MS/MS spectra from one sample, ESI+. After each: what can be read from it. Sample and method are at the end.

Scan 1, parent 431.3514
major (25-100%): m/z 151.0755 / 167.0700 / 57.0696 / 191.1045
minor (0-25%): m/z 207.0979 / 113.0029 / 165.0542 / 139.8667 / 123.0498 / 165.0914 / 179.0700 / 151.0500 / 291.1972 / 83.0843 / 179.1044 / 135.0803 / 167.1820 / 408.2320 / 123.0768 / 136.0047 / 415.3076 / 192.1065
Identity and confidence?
Tentative composition C28H47O3+. A better scan would help confirm this. It comes off at 1285 s.

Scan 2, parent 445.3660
major (25-100%): m/z 165.0906 [C10H13O2+]
minor (0-25%): m/z 151.0744 [C9H11O2+] / 123.1171 [C9H15+] / 166.0942 / 95.0837 / 172.1081 / 111.0434 [C6H7O2+] / 206.9299 / 95.0998 / 205.1193 / 233.0417 / 233.1523 [C15H21O2+] / 97.0646 [C6H9O+] / 374.0633 / 55.0533 [C4H7+] / 73.0471 / 287.2697 / 81.0707 [C6H9+] / 125.0250 / 169.0288 / 218.8913 / 125.0853
Which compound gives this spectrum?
Tentative composition C29H49O3+. Class: Prenol lipids. (p = 0.80). It comes off at 1344 s.

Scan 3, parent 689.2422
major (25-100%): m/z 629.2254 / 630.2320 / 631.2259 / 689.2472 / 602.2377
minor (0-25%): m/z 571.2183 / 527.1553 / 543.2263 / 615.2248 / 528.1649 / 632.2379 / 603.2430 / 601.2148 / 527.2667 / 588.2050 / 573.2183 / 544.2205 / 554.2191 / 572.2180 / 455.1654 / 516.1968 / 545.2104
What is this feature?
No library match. Formula candidates: C38H38N2NaO9+ 0.24. Precursor loses C2H4O2 to 629.2254. It comes off at 1286 s.

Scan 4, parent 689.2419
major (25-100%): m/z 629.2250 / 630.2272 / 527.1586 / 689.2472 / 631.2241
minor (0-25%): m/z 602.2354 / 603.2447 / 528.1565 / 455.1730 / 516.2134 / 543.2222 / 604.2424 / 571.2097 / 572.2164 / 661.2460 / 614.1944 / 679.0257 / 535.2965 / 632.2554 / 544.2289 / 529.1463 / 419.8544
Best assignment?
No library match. No confident formula. Precursor loses C2H4O2 to 629.2250, C3H2O3 to 603.2447. It comes off at 1284 s.

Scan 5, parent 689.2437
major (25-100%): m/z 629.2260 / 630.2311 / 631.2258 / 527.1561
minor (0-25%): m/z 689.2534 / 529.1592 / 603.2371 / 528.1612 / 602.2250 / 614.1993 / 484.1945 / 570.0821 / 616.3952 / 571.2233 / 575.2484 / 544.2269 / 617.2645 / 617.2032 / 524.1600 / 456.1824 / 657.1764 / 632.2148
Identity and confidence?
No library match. Formula candidates: C38H38N2NaO9+ 0.25. Precursor loses C2H4O2 to 629.2260. It comes off at 1284 s.

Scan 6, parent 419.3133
major (25-100%): m/z 149.0235 [C8H5O3+]
minor (0-25%): m/z 108.0307 / 157.0959 / 342.2804 / 57.0704 [C4H9+] / 85.1010 [C6H13+] / 169.0264 / 161.1366 / 71.1054 / 197.1279 / 107.0862 [C8H11+] / 71.0847 [C5H11+] / 378.1663 / 127.1541 / 300.8864 / 128.1534
Best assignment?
C26H43O4+; most likely C26H42O4 as [M+H]+. No structure assigned. Class: Benzene and substituted derivatives. (p = 0.87). It comes off at 1328 s.
Structure candidates for C26H42O4 [M+H]+, most likely first: Diisononyl phthalate, CC(C)CCCCCCOC(=O)c1ccccc1C(=O)OCCCCCCC(C)C (0.22); Octyl decyl phthalate, CCCCCCCCCCOC(=O)c1ccccc1C(=O)OCCCCCCCC (0.05); bis(2-ethylheptyl) benzene-1,2-dicarboxylate, CCCCCC(CC)COC(=O)c1ccccc1C(=O)OCC(CC)CCCCC (0.03); other (0.70)

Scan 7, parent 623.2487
major (25-100%): m/z 623.2528 [C35H35N4O7+ precursor] / 545.2214 / 517.2192
minor (0-25%): m/z 564.2447 [C34H34N3O5+] / 546.2191 [C30H32N3O7+] / 573.2136 [C34H29N4O5+] / 499.2124 / 605.2507 / 518.2325 [C34H32NO4+] / 535.2322 [C32H31N4O4+] / 445.1974 / 463.2456 / 461.2233 [C31H29N2O2+] / 490.1981 / 500.1758 / 457.1933 [C24H29N2O7+] / 529.2216 / 486.2184 [C32H28N3O2+] / 536.2363 / 415.7618 / 530.2170 [C31H32NO7+] / 504.2081
Which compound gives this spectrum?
Tentative composition C35H35N4O7+. Class: Tetrapyrroles and derivatives. (p = 0.58). It comes off at 1339 s.

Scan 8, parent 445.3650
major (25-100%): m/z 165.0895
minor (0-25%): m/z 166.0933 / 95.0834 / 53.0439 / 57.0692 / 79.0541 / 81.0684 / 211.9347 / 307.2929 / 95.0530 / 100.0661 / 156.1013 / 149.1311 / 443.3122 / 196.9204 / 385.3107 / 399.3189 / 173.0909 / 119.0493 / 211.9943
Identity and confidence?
Tentative composition C29H49O3+. It comes off at 1340 s.

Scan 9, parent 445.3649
major (25-100%): m/z 165.0903 [C10H13O2+]
minor (0-25%): m/z 137.0959 [C9H13O+] / 109.1020 [C8H13+] / 57.0703 [C4H9+] / 176.0858 / 166.0910 / 197.1343 / 137.1362 / 165.1216 / 165.1664 / 177.0922 / 105.0686 / 316.2369 / 149.1305 / 163.0751 [C10H11O2+] / 119.0840 / 149.0956 [C10H13O+] / 151.0782 / 258.7823 / 385.3422 / 254.1190
Identity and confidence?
The ion is C29H49O3+. A better scan would help confirm this. (p = 0.91). It comes off at 1340 s.

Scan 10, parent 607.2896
major (25-100%): m/z 607.2902 [C36H39N4O5+ precursor] / 547.2709 [C34H35N4O3+]
minor (0-25%): m/z 548.2744 / 461.2316 / 462.2458 / 460.2242 / 459.2183 / 447.2260 [C27H31N2O4+] / 431.1848 / 579.2980 [C35H39N4O4+] / 549.2821 [C34H37N4O3+] / 578.2548 / 433.2361 / 518.2293 [C34H32NO4+] / 474.2364 [C28H32N3O4+] / 473.2391 / 576.2248 / 505.2417 [C28H33N4O5+] / 459.1152 / 446.2144 / 576.2719 / 506.2371
Best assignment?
Tentative composition C36H39N4O5+. A better scan would help confirm this. (p = 0.78). It comes off at 1290 s.

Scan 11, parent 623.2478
major (25-100%): m/z 623.2501 [C35H35N4O7+ precursor]
minor (0-25%): m/z 517.2222 / 545.2224 / 564.2402 / 563.2344 / 578.2536 [C34H34N4O5+•] / 518.2285 / 535.2339 [C32H31N4O4+] / 461.1971 [C29H25N4O2+] / 499.2009 [C33H27N2O3+] / 508.2508 / 546.2205 [C30H32N3O7+] / 573.2116 [C34H29N4O5+] / 532.2104 [C34H30NO5+] / 448.2245 / 490.1885 [C34H24N3O+] / 471.2224 / 477.1942 / 606.2401 / 465.9337 / 491.2318 [C32H31N2O3+] / 517.1740
What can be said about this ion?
Tentative composition C35H35N4O7+. A better scan would help confirm this. (p = 0.82). It comes off at 1293 s.

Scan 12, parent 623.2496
major (25-100%): m/z 623.2498 [C35H35N4O7+ precursor] / 517.2218
minor (0-25%): m/z 491.2079 [C30H27N4O3+] / 605.2396 [C35H33N4O6+] / 545.2155 [C33H29N4O4+] / 564.2306 / 573.2178 / 535.2322 [C32H31N4O4+] / 546.2169 [C34H30N2O5+•] / 492.2134 / 518.2256 / 514.1915 / 490.2026 [C32H28NO4+] / 536.2422 [C34H34NO5+] / 489.2278 / 473.1967 / 565.2411 [C33H33N4O5+] / 527.2137 [C31H31N2O6+] / 563.2239 / 475.1710 [C28H27O7+] / 503.2074 / 529.2133 [C34H29N2O4+]
What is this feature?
Tentative composition C35H35N4O7+. A better scan would help confirm this. (p = 0.88). It comes off at 1295 s.
Structure candidates for C35H34N4O7 [M+H]+, most likely first: CCC1=C(C)c2cc3nc(cc4[nH]c(c5c6[nH]c(cc1n2)c(C)c6C(=O)OC5=O)C(CCC(=O)OC)C4C)C(C)=C3C=CC(=O)O (0.11); other (0.89)

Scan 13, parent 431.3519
major (25-100%): m/z 151.0747 [C9H11O2+] / 431.3514 [C28H47O3+ precursor] / 167.0706 [C9H11O3+]
minor (0-25%): m/z 123.0788 / 191.1064 [C12H15O2+] / 207.1034 / 261.0444 / 165.0921 / 177.0914 [C11H13O2+] / 57.0702 [C4H9+] / 205.1177 / 152.0813 / 179.1070 [C11H15O2+] / 150.9834 / 127.0636 / 147.0784 / 161.1286 / 108.0550 / 109.0661 / 132.9773 / 163.1163 / 173.1392
Which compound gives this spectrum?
Tentative composition C28H47O3+. A better scan would help confirm this. (p = 0.80). It comes off at 1318 s.

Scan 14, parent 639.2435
major (25-100%): m/z 639.2461 [C35H35N4O8+ precursor] / 579.2217 [C33H31N4O6+] / 517.2285 / 535.2343 / 537.2166 [C33H31NO6+•]
minor (0-25%): m/z 552.2399 [C34H34NO6+] / 480.2191 / 518.2259 [C29H32N3O6+] / 538.2166 / 580.2307 / 553.2439 [C32H33N4O5+] / 547.2112 [C33H29N3O5+•] / 536.2368 / 109.1013 [C8H13+] / 534.2295 [C34H32NO5+] / 435.2139 / 465.1919 / 564.2196 [C29H32N4O8+•] / 519.2299 [C33H31N2O4+] / 97.0258 / 479.2107 / 434.2176
Which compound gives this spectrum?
Tentative composition C35H35N4O8+. A better scan would help confirm this. (p = 0.79). It comes off at 1319 s.

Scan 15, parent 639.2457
major (25-100%): m/z 639.2437 [C35H35N4O8+ precursor] / 552.2368 [C34H34NO6+] / 480.2191 / 579.2177
minor (0-25%): m/z 580.2350 / 517.2220 / 466.1924 [C32H24N3O+] / 551.2223 / 518.2362 / 561.2100 [C33H29N4O5+] / 507.2404 [C31H31N4O3+] / 538.2157 / 465.1934 / 479.2065 / 553.2365 / 537.2135 [C31H29N4O5+] / 536.2546 [C33H34N3O4+] / 509.2430 [C32H33N2O4+] / 451.2164 / 534.2310 / 414.1516 [C22H24NO7+] / 434.2037
Annotation?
Tentative composition C35H35N4O8+. A better scan would help confirm this. (p = 0.71). It comes off at 1320 s.

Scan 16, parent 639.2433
major (25-100%): m/z 639.2467 [C35H35N4O8+ precursor] / 552.2306 / 517.2263 / 465.1924 / 535.2330
minor (0-25%): m/z 553.2463 [C32H33N4O5+] / 506.1982 [C32H28NO5+] / 479.2082 / 518.2270 [C29H32N3O6+] / 508.2457 [C33H34NO4+] / 579.2151 / 554.2385 [C33H34N2O6+•] / 580.2344 / 434.2169 / 447.2025 / 581.2366 [C33H33N4O6+] / 466.1956 / 443.1770 [C30H23N2O2+] / 460.2173 / 256.1286 [C11H18N3O4+] / 350.1793 / 451.2025
Best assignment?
Tentative composition C35H35N4O8+. A better scan would help confirm this. (p = 0.80). It comes off at 1319 s.

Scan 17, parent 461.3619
major (25-100%): m/z 165.0903 [C10H13O2+]
minor (0-25%): m/z 164.0801 / 165.1165 / 444.3446 / 309.2763 [C20H37O2+] / 445.3712 / 73.0290 [C3H5O2+] / 166.0526 / 227.2021 / 93.0814 / 159.1403 / 54.0402 / 236.1369 / 205.1193 / 427.3563 / 423.2931 / 95.0855 / 445.4546
Annotation?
Tentative composition C29H49O4+. (p = 0.53). It comes off at 1344 s.
Structure candidates for C29H48O4 [M+H]+, most likely first: 13'-carboxy-alpha-tocopherol, Cc1c(C)c2c(c(C)c1O)CCC(C)(CCCC(C)CCCC(C)CCCC(C)C(=O)O)O2 (0.36); other (0.64)

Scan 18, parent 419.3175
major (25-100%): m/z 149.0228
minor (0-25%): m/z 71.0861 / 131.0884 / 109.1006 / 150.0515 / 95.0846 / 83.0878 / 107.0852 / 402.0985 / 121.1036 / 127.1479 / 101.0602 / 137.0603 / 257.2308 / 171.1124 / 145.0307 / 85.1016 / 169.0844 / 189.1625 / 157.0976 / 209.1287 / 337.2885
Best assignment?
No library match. Formula candidates: C23H47O4S+ 0.21. Low-mass fragments fit 137.0603 C8H9O2+, 127.1479 C9H19+, 109.1006 C8H13+, 107.0852 C8H11+, 101.0602 C5H9O2+, 95.0846 C7H11+, 85.1016 C6H13+, 71.0861 C5H11+. It comes off at 1343 s.

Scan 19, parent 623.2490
major (25-100%): m/z 623.2516 [C35H35N4O7+ precursor] / 545.2184 [C33H29N4O4+] / 573.2117 [C34H29N4O5+]
minor (0-25%): m/z 517.2263 [C34H31NO4+•] / 499.2132 / 563.2353 / 564.2489 [C34H34N3O5+] / 491.2097 [C30H27N4O3+] / 518.2358 / 535.2348 [C32H31N4O4+] / 605.2371 [C35H33N4O6+] / 501.2276 / 503.2129 / 518.2004 [C29H30N2O7+•] / 461.1964 [C29H25N4O2+] / 489.2005 [C28H29N2O6+] / 81.0693 [C6H9+] / 435.2229 / 490.2010 [C32H28NO4+] / 473.2046 / 133.1013 [C10H13+] / 474.2021 [C27H28N3O5+]
Identity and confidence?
Tentative composition C35H35N4O7+. A better scan would help confirm this. (p = 0.82). It comes off at 1292 s.

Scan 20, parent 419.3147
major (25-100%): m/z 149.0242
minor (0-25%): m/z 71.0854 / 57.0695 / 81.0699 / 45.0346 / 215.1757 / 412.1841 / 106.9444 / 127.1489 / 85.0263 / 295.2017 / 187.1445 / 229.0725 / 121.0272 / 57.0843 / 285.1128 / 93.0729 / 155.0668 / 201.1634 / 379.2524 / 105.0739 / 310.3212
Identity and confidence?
C26H43O4+; most likely C26H42O4 as [M+H]+. No structure assigned. It comes off at 1346 s.

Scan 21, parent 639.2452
major (25-100%): m/z 639.2441 [C35H35N4O8+ precursor] / 517.2227 / 552.2389 [C34H34NO6+]
minor (0-25%): m/z 535.2346 / 580.2233 / 551.2286 [C32H31N4O5+] / 507.2448 / 508.2409 / 490.2304 / 481.2210 / 561.2137 [C33H29N4O5+] / 518.2254 / 523.2326 / 523.1931 [C27H29N3O8+•] / 536.2305 [C33H32N2O5+•] / 465.1906 / 209.1152 [C10H15N3O2+•] / 479.2010 / 491.2415 / 241.1657 [C11H21N4O2+] / 516.2047 [C33H28N2O4+•] / 409.1426 [C27H21O4+]
What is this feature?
Tentative composition C35H35N4O8+. A better scan would help confirm this. (p = 0.78). It comes off at 1320 s.

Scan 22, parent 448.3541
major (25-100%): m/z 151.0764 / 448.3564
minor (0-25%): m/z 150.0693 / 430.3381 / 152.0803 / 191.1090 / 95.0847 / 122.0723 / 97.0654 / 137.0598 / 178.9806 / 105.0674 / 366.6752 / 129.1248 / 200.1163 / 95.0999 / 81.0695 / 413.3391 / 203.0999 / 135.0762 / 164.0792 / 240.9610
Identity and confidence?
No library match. No confident formula. Low-mass fragments fit 97.0654 C6H9O+, 95.0847 C7H11+. It comes off at 1278 s.

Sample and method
Organism or sample type: Nepenthes x ventrata
MS platform: Bruker Daltonics maXis series
Treatment: fed Drosophila melanogaster
Material: leaf blade
Extract: polar (methanol buffer)
Method: concentrated injection, positive mode
Time: 72 h
Data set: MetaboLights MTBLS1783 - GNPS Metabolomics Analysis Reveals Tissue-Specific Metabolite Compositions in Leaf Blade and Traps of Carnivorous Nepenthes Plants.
Keywords: GNPS Metabolomics MetaboLights
